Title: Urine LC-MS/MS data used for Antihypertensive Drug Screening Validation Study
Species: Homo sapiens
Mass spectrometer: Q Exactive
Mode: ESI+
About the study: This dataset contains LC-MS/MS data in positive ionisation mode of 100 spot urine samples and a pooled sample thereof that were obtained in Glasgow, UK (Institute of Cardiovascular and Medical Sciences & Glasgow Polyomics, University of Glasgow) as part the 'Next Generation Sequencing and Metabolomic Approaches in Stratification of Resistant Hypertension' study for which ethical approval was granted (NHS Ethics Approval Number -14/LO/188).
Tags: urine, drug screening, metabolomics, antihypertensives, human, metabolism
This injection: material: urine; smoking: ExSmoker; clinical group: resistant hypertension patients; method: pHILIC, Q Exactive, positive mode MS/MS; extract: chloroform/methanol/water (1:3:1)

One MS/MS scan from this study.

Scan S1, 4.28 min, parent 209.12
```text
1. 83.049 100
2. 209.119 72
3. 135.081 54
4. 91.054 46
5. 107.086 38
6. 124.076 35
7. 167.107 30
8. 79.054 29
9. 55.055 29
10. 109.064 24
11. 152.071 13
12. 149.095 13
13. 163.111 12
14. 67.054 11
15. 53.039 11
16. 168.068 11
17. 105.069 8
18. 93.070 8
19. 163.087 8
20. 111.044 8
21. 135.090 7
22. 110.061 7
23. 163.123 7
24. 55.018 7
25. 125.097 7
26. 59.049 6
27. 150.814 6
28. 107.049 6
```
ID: Fragments with one fitting formula: 59.049 C3H7O+.
